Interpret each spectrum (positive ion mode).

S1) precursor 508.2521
(110.071 1000) (C5H8N3+)
(227.114 495) (C9H15N4O3+)
(508.254 294) (C22H34N7O7+ precursor)
(391.209 239) (C18H27N6O4+)
(209.104 219) (C9H13N4O2+)
(228.119 121)
(181.108 101)
(148.050 92) (C7H6N3O+)
(254.151 75)
(419.198 75)
(490.249 74)
(136.073 71)
(392.212 69)
(129.102 59) (C6H13N2O+)
(156.074 57)
(231.107 56)
(296.122 54)
(245.145 53)
(111.081 51) (C7H11O+)
(202.095 49)
(84.081 48) (C5H10N+)
(116.074 48)
ID: C22H34N7O7+; most likely C22H33N7O7 as [M+H]+. No structure assigned. Observed at 137 s.

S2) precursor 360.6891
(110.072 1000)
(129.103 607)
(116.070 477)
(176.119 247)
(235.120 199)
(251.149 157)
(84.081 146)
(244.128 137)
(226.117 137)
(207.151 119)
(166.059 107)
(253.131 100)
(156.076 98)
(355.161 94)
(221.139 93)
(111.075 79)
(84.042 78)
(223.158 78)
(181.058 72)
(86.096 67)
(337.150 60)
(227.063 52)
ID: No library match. No formula scored well. Small ions: 129.103 C6H13N2O+, 116.070 C5H10NO2+, 110.072 C5H8N3+, 86.096 C5H12N+, 84.081 C5H10N+. Possible markers: 110.072 (histidine immonium). Observed at 138 s.

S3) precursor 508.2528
(110.071 1000) (C5H8N3+)
(227.113 583) (C8H19O7+)
(391.210 267)
(508.250 243) (C22H34N7O7+ precursor)
(209.103 235) (C9H13N4O2+)
(419.205 161)
(111.076 115)
(93.046 71)
(181.105 71)
(166.063 70)
(210.103 62) (C13H12N3+)
(156.077 59) (C6H10N3O2+)
(392.223 57)
(420.200 54)
(437.220 53)
(228.113 51)
(141.068 45)
(136.080 44)
(311.173 41)
(337.072 38)
(215.996 37)
(462.238 37)
ID: C22H34N7O7+; most likely C22H33N7O7 as [M+H]+. No structure assigned. Observed at 138 s.
Structure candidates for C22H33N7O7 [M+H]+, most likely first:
- CC(C)CC(NC(=O)CNC(=O)C1CCC(=O)N1)C(=O)NC(Cc1cnc[nH]1)C(=O)NC(C)C(=O)O (in silico) (7%)
- CCC(C)C(NC(=O)CNC(=O)C1CCC(=O)N1)C(=O)NC(Cc1cnc[nH]1)C(=O)NC(C)C(=O)O (in silico) (5%)
- none of these (88%)

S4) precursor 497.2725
(230.115 1000)
(155.081 813) (C7H11N2O2+)
(213.087 239) (C9H13N2O4+)
(158.121 110)
(156.082 108)
(127.085 97)
(231.126 89)
(110.068 85)
(284.125 70)
(181.062 69)
(84.058 64)
(221.071 61) (C14H9N2O+)
(357.134 58)
(219.136 56) (C10H15N6+)
(239.130 56)
(251.151 56)
(160.082 55)
(129.105 54)
(193.093 54) (C5H13N4O4+)
(215.102 54) (C9H15N2O4+)
(142.056 52)
(308.174 52)
ID: [M+H]+ of C22H36N6O7; a weak lead is CCC(C)C(NC(=O)C1CCCN1C(=O)CN)C(=O)N1CCCC1C(=O)NC(CC(N)=O)C(=O)O or something close to it. A better scan would help confirm this. Observed at 138 s.
Structure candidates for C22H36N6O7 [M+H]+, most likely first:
- CCC(C)C(NC(=O)C1CCCN1C(=O)CN)C(=O)N1CCCC1C(=O)NC(CC(N)=O)C(=O)O (30%)
- CC(C)CC(NC(=O)C1CCCN1C(=O)CN)C(=O)N1CCCC1C(=O)NC(CC(N)=O)C(=O)O (in silico) (9%)
- none of these (61%)

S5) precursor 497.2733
(230.112 1000)
(155.080 279) (C5H9N5O+•)
(213.087 188) (C9H13N2O4+)
(127.083 155)
(231.118 124)
(156.082 78)
(112.110 54)
(133.058 53)
(216.121 51)
(366.225 49)
(240.170 48) (C12H22N3O2+)
(147.076 47) (C5H11N2O3+)
(103.050 45) (C3H7N2O2+)
(84.042 44)
(137.075 42)
(271.203 41)
(157.091 40)
(248.126 40)
(235.111 39)
(179.122 39)
(129.107 38)
(171.083 38)
ID: [M+H]+ of C22H36N6O7; a weak lead is CCC(C)C(NC(=O)C1CCCN1C(=O)CN)C(=O)N1CCCC1C(=O)NC(CC(N)=O)C(=O)O or something close to it. Observed at 140 s.
Structure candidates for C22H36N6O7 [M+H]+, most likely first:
- CCC(C)C(NC(=O)C1CCCN1C(=O)CN)C(=O)N1CCCC1C(=O)NC(CC(N)=O)C(=O)O (30%)
- CC(C)CC(NC(=O)C1CCCN1C(=O)CN)C(=O)N1CCCC1C(=O)NC(CC(N)=O)C(=O)O (in silico) (10%)
- none of these (60%)

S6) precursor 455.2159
(215.140 1000) (C10H19N2O3+)
(169.134 230) (C9H17N2O+)
(102.057 166)
(195.080 149) (C14H11O+)
(216.145 125)
(181.132 115)
(167.082 96) (C8H11N2O2+)
(241.081 94) (C10H13N2O5+)
(129.102 87) (C6H13N2O+)
(213.085 76)
(244.125 75)
(215.108 68)
(181.096 67)
(227.099 66) (C5H15N4O6+)
(136.038 62)
(346.143 60)
(226.112 58)
(319.035 57)
(168.066 56) (C8H10NO3+)
(185.125 56)
(110.072 54) (C5H8N3+)
(207.111 54)
ID: C20H31N4O8+; most likely C20H30N4O8 as [M+H]+. No structure assigned. A better scan would help confirm this. Observed at 140 s.
Structure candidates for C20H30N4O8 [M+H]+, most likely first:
- CC(C)C(NC(=O)C1CCCN1C(=O)C(CCC(=O)O)NC(=O)C1CCC(=O)N1)C(=O)O (in silico) (13%)
- none of these (87%)

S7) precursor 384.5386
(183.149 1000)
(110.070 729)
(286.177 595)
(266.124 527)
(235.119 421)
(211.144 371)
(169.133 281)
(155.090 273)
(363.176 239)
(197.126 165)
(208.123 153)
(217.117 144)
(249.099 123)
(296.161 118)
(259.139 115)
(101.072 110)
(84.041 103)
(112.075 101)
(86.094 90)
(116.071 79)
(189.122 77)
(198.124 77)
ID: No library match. No formula scored well. Small ions: 116.071 C5H10NO2+, 112.075 C6H10NO+. Observed at 141 s.

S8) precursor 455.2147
(215.138 1000) (C10H19N2O3+)
(195.077 186) (C9H11N2O3+)
(167.081 164) (C8H11N2O2+)
(181.129 146) (C5H17N4O3+)
(169.133 144) (C9H17N2O+)
(213.090 119) (C14H13O2+)
(216.136 93)
(136.076 91) (C8H10NO+)
(130.054 81)
(185.165 71) (C10H21N2O+)
(209.133 71) (C16H17+)
(129.067 66)
(241.083 65)
(181.098 54)
(245.112 53)
(153.133 50)
(166.086 50) (C9H12NO2+)
(195.112 49)
(84.047 44)
(183.107 43)
(225.118 43)
(227.117 43)
ID: C20H31N4O8+; most likely C20H30N4O8 as [M+H]+. No structure assigned. A better scan would help confirm this. Observed at 141 s.
Structure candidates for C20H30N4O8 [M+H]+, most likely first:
- CC(C)C(NC(=O)C1CCCN1C(=O)C(CCC(=O)O)NC(=O)C1CCC(=O)N1)C(=O)O (in silico) (13%)
- none of these (87%)

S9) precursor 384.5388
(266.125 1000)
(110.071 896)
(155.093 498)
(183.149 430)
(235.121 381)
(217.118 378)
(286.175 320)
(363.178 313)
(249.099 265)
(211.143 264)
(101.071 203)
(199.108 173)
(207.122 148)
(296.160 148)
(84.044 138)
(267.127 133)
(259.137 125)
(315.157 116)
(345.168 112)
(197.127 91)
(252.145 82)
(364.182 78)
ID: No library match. No formula scored well. Small ions: 155.093 C6H11N4O+, 110.071 C5H8N3+, 101.071 C4H9N2O+, 84.044 C4H6NO+. Possible markers: 110.071 (histidine immonium). Observed at 142 s.

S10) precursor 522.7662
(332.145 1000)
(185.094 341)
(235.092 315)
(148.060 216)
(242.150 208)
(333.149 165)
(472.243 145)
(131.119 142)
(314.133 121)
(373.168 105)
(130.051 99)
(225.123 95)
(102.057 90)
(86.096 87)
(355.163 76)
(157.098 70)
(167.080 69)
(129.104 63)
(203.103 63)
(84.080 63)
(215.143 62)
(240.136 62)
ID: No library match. No formula scored well. Small ions: 148.060 C5H10NO4+, 86.096 C5H12N+. Observed at 146 s.

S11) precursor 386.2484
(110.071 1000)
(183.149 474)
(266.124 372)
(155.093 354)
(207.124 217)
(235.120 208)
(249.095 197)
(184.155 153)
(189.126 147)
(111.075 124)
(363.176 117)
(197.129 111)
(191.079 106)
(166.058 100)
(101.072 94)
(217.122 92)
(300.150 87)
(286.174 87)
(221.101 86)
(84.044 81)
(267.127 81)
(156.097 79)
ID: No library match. No formula scored well. Small ions: 155.093 C6H11N4O+, 110.071 C5H8N3+, 84.044 C4H6NO+. Possible markers: 110.071 (histidine immonium). Observed at 147 s.

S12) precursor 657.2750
(332.143 1000)
(185.092 577) (C8H13N2O3+)
(157.098 228) (C7H13N2O2+)
(235.094 197) (C9H11N6O2+)
(244.097 193) (C14H14NO3+)
(227.101 186) (C8H13N5O3+•)
(215.141 181) (C13H17N3+•)
(203.106 152) (C13H15O2+)
(400.179 149)
(333.153 136)
(129.102 125) (C6H13N2O+)
(314.166 119) (C9H24N5O7+)
(314.138 111) (C18H20NO4+)
(341.215 111) (C11H29N6O6+)
(524.267 101)
(334.146 97)
(237.123 91) (C12H17N2O3+)
(259.089 89) (C5H15N4O8+)
(569.288 88)
(230.109 86)
(171.113 85) (C8H15N2O2+)
(374.130 81)
ID: C27H41N6O13+; most likely C27H40N6O13 as [M+H]+. No structure assigned. A better scan would help confirm this. Observed at 147 s.
Structure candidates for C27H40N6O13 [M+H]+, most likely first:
- CC(C)C(NC(=O)C(CC(=O)O)NC(=O)C1CCC(=O)N1)C(=O)N1CCCC1C(=O)NC(CO)C(=O)NC(CCC(=O)O)C(=O)O (in silico) (18%)
- none of these (82%)

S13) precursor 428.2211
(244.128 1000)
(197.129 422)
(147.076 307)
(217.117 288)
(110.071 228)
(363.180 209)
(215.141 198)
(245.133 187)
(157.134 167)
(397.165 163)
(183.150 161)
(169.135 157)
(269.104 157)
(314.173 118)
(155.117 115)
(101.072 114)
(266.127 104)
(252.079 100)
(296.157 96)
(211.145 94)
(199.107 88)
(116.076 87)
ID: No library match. No formula scored well. Small ions: 155.117 C8H15N2O+, 147.076 C5H11N2O3+, 110.071 C5H8N3+. Possible markers: 110.071 (histidine immonium). Observed at 151 s.

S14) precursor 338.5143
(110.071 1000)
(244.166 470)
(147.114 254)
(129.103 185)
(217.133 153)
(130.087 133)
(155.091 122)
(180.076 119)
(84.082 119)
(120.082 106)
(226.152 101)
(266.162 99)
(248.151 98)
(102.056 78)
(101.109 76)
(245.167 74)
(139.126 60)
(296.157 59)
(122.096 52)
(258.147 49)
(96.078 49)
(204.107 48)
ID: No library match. No formula scored well. Small ions: 122.096 C8H12N+, 110.071 C5H8N3+. Possible markers: 110.071 (histidine immonium). Observed at 152 s.

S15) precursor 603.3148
(244.129 1000) (C10H18N3O4+)
(197.128 204) (C10H17N2O2+)
(203.102 176) (C8H15N2O4+)
(217.081 155) (C6H11N5O4+•)
(603.313 147) (C29H43N6O8+ precursor)
(245.130 134)
(136.075 118) (C8H10NO+)
(169.135 117)
(245.077 92) (C9H13N2O6+)
(147.077 80) (C5H11N2O3+)
(198.131 76)
(261.123 71) (C14H17N2O3+)
(346.126 71)
(231.101 69) (C14H15O3+)
(227.103 65) (C10H15N2O4+)
(217.115 57)
(233.129 54) (C13H17N2O2+)
(407.187 51) (C14H27N6O8+)
(243.135 49) (C12H15N6+)
(342.176 44) (C14H24N5O5+)
(504.244 43) (C24H34N5O7+ loss of C5H9NO)
(213.084 39)
ID: [M+H]+ of C29H42N6O8; probably CC(C)C(N)C(=O)N1CCCC1C(=O)NC(Cc1ccc(O)cc1)C(=O)N1CCCC1C(=O)NC(CCC(N)=O)C(=O)O or a near isomer. Observed at 152 s.
Structure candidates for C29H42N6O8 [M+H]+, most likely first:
- CC(C)C(N)C(=O)N1CCCC1C(=O)NC(Cc1ccc(O)cc1)C(=O)N1CCCC1C(=O)NC(CCC(N)=O)C(=O)O (73%)
- none of these (27%)

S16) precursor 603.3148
(244.129 1000) (C10H18N3O4+)
(197.129 230) (C10H17N2O2+)
(147.077 148)
(245.132 131)
(136.076 89) (C8H10NO+)
(169.134 83) (C9H17N2O+)
(603.315 78) (C29H43N6O8+ precursor)
(233.128 57) (C13H17N2O2+)
(407.195 54)
(261.123 42) (C14H17N2O3+)
(504.244 40) (C24H34N5O7+ loss of C5H9NO)
(227.103 39)
(360.191 29)
(314.174 26)
(217.120 25)
(130.048 24)
(170.138 22)
ID: [M+H]+ of C29H42N6O8; probably CC(C)C(N)C(=O)N1CCCC1C(=O)NC(Cc1ccc(O)cc1)C(=O)N1CCCC1C(=O)NC(CCC(N)=O)C(=O)O or a near isomer. Observed at 158 s.
Structure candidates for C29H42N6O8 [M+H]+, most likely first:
- CC(C)C(N)C(=O)N1CCCC1C(=O)NC(Cc1ccc(O)cc1)C(=O)N1CCCC1C(=O)NC(CCC(N)=O)C(=O)O (78%)
- none of these (22%)

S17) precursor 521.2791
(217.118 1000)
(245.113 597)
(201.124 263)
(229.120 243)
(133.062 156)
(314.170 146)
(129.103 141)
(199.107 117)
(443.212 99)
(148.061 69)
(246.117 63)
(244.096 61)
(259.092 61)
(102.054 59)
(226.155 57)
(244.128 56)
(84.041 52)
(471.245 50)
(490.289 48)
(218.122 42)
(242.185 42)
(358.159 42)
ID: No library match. No formula scored well. Small ions: 148.061 C6H6N5+, 129.103 C6H13N2O+. Observed at 158 s.

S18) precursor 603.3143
(244.129 1000) (C10H18N3O4+)
(197.129 205) (C10H17N2O2+)
(147.076 158) (C5H11N2O3+)
(245.131 133)
(169.134 130) (C9H17N2O+)
(603.309 112) (C29H43N6O8+ precursor)
(227.105 87) (C11H11N6+)
(233.129 72) (C13H17N2O2+)
(136.077 64)
(261.123 62) (C14H17N2O3+)
(217.119 50) (C10H13N6+)
(360.192 47) (C19H26N3O4+)
(342.182 45) (C19H24N3O3+)
(407.194 44)
(504.248 37)
(130.050 24)
(198.129 21)
ID: [M+H]+ of C29H42N6O8; probably CC(C)C(N)C(=O)N1CCCC1C(=O)NC(Cc1ccc(O)cc1)C(=O)N1CCCC1C(=O)NC(CCC(N)=O)C(=O)O or a near isomer. Observed at 159 s.
Structure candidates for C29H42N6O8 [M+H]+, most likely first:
- CC(C)C(N)C(=O)N1CCCC1C(=O)NC(Cc1ccc(O)cc1)C(=O)N1CCCC1C(=O)NC(CCC(N)=O)C(=O)O (77%)
- none of these (23%)

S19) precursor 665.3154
(203.103 1000)
(300.157 300) (C15H24O6+•)
(136.076 284) (C8H10NO+)
(435.227 274) (C26H31N2O4+)
(229.116 206) (C8H15N5O3+•)
(463.222 177) (C27H31N2O5+)
(366.164 166)
(436.226 160)
(350.132 160)
(187.073 127) (C8H7N6+)
(204.107 118)
(622.028 106)
(204.138 96) (C13H18NO+)
(665.316 94) (C30H45N6O11+ precursor)
(305.115 93)
(249.158 91)
(217.116 75)
(277.151 75)
(347.157 69)
(351.134 68)
(261.123 64) (C14H17N2O3+)
(272.160 58) (C12H22N3O4+)
ID: C30H45N6O11+; most likely C30H44N6O11 as [M+H]+. No structure assigned. Observed at 159 s.

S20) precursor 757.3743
(757.373 1000) (C32H53N8O13+ precursor)
(524.274 751) (C29H38N3O6+)
(411.187 528)
(185.093 337) (C8H13N2O3+)
(227.103 329)
(157.098 328) (C7H13N2O2+)
(573.295 246)
(638.318 205) (C31H42N8O7+•)
(437.240 180) (C21H33N4O6+)
(282.146 173) (C14H16N7+)
(496.290 169)
(454.236 144)
(574.291 123)
(670.344 116)
(383.190 114)
(331.167 113) (C19H19N6+)
(314.173 110)
(412.195 108) (C16H26N7O6+)
(739.347 105)
(591.272 103) (C22H39N8O11+)
(393.175 96) (C17H29O10+)
(186.096 94)
ID: C32H53N8O13+; most likely C32H52N8O13 as [M+H]+. No structure assigned. Observed at 161 s.

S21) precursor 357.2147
(129.102 1000) (C6H13N2O+)
(226.120 822)
(148.060 469) (C5H10NO4+)
(115.087 465) (C5H11N2O+)
(86.097 412) (C5H12N+)
(84.045 360) (C4H6NO+)
(130.048 359)
(228.170 303) (C11H22N3O2+)
(198.122 293)
(84.082 289)
(197.128 287) (C10H17N2O2+)
(325.227 184)
(181.062 175) (C11H7N3+•)
(294.179 168)
(130.105 132)
(210.158 127)
(183.113 120) (C9H15N2O2+)
(183.151 118)
(195.113 117) (C10H15N2O2+)
(101.107 109) (C5H13N2+)
(339.202 105) (C16H27N4O4+ loss of H2O)
(227.121 99)
ID: C16H29N4O5+; most likely C16H28N4O5 as [M+H]+. No structure assigned. Observed at 162 s.

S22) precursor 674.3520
(244.129 1000) (C10H18N3O4+)
(504.244 154) (C24H34N5O7+)
(233.128 128) (C13H17N2O2+)
(245.133 103)
(147.076 79) (C5H11N2O3+)
(261.124 67) (C14H17N2O3+)
(268.166 47)
(407.191 41)
(505.250 37)
(227.103 22)
(171.113 20)
ID: [M+H]+ of C32H47N7O9; a weak lead is CC(N)C(=O)NC(C(=O)N1CCCC1C(=O)NC(Cc1ccc(O)cc1)C(=O)N1CCCC1C(=O)NC(CCC(N)=O)C(=O)O)C(C)C or something close to it. Observed at 162 s.
Structure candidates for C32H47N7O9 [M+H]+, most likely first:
- CC(N)C(=O)NC(C(=O)N1CCCC1C(=O)NC(Cc1ccc(O)cc1)C(=O)N1CCCC1C(=O)NC(CCC(N)=O)C(=O)O)C(C)C (51%)
- none of these (49%)

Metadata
Acquired on: maXis
Treatment: Cholic acid
Setting: bioreactor
Time: 6 h
Study: Bile Acid Bioreactor Samples
Keywords: Bile Acids
Repository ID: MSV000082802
